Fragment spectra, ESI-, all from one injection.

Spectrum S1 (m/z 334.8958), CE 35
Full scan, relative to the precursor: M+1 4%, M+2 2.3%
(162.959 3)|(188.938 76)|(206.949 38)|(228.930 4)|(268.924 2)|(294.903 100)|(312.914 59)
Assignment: Likely inorganic or metal-containing ion. Observed at 949 s.

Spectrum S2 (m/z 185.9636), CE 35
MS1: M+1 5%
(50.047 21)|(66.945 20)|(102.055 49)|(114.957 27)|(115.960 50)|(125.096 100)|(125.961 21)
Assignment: Likely inorganic or metal-containing ion. This scan alone may not settle the call. Observed at 922 s.

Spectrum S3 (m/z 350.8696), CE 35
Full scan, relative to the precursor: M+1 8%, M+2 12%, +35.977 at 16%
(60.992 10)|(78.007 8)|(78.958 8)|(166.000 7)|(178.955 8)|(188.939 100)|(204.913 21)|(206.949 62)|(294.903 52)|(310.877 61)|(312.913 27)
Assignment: Likely inorganic or metal-containing ion. Observed at 925 s.

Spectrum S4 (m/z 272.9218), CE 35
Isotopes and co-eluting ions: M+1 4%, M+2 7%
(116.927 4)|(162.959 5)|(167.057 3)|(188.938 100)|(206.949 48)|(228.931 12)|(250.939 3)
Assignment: Likely inorganic or metal-containing ion. Observed at 935 s.

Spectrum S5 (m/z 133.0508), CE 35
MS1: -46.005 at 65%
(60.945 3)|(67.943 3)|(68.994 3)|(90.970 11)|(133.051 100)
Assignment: The ion is C5H9O4-. Observed at 949 s.

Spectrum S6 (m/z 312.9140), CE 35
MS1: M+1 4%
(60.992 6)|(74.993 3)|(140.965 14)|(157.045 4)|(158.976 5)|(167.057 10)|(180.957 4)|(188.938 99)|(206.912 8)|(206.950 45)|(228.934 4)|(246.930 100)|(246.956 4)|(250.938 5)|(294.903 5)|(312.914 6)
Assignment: Likely inorganic or metal-containing ion. Observed at 932 s.

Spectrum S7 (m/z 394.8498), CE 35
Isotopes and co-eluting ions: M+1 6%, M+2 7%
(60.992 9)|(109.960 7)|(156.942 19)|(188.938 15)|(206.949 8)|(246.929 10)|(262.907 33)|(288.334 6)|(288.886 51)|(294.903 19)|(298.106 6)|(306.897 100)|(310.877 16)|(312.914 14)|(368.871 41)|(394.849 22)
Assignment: Likely inorganic or metal-containing ion. Observed at 935 s.

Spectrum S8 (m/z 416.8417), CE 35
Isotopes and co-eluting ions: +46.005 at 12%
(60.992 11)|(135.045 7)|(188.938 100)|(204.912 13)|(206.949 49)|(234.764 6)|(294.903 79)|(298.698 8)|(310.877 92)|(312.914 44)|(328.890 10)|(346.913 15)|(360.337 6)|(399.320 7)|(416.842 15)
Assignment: Likely inorganic or metal-containing ion. Observed at 935 s.

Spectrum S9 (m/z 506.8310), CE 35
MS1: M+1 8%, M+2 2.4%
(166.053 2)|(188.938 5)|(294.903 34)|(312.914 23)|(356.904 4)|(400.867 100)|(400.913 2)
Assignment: Likely inorganic or metal-containing ion. Observed at 942 s.

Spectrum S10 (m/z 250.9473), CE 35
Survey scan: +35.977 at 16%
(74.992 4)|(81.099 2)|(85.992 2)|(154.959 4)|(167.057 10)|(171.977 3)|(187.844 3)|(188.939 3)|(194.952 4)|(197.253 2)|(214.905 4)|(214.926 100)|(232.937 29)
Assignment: Likely inorganic or metal-containing ion. Observed at 915 s.

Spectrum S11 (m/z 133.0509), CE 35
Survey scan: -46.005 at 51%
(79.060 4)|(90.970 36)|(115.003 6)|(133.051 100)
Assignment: Tentative composition C5H9O4-. Observed at 925 s.

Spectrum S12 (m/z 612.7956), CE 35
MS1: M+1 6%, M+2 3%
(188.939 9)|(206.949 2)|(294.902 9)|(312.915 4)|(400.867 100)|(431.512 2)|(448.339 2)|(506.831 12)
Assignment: Likely inorganic or metal-containing ion. Observed at 942 s.

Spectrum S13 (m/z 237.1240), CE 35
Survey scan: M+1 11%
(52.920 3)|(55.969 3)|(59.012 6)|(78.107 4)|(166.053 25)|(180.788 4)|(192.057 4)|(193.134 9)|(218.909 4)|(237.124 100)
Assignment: Tentative composition C12H17N2O3-. This scan alone may not settle the call. Observed at 918 s.

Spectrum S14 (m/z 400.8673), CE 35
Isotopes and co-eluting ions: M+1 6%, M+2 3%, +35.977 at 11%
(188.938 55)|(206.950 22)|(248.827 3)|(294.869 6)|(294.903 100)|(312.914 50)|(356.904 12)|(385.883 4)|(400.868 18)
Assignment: Likely inorganic or metal-containing ion. Observed at 928 s.

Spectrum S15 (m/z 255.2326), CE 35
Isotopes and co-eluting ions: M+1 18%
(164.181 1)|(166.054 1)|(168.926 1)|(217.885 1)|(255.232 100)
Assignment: Tentative composition C16H31O2-. Observed at 939 s.

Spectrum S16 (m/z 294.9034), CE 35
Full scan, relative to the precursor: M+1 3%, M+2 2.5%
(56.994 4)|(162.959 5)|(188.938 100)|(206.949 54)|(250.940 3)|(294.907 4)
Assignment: Likely inorganic or metal-containing ion. Observed at 932 s.

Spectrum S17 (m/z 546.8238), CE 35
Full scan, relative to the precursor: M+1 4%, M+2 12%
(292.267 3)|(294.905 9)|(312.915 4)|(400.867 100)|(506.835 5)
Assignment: Likely inorganic or metal-containing ion. Observed at 952 s.

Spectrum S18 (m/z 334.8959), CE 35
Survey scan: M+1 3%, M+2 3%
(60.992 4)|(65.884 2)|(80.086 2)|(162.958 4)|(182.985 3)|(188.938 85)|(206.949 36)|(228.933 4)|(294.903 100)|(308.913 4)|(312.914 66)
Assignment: Likely inorganic or metal-containing ion. Observed at 925 s.

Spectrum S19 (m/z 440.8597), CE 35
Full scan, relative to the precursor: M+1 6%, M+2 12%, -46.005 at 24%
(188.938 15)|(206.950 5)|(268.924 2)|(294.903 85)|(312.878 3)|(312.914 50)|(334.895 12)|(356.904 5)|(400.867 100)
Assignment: Likely inorganic or metal-containing ion. Observed at 939 s.

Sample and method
Sample origin: Mus musculus
Instrument: Thermo Q Exactive Orbitrap
Study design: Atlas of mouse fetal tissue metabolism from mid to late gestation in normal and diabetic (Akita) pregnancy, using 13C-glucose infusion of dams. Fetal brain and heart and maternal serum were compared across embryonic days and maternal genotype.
Treatment: 13C-glucose infusion of dam for 3 hours
Time: embryonic day 12
Genotype: Akita diabetic dam
Material: fetal heart
Health: diabetic pregnancy (hyperglycemic)
Title: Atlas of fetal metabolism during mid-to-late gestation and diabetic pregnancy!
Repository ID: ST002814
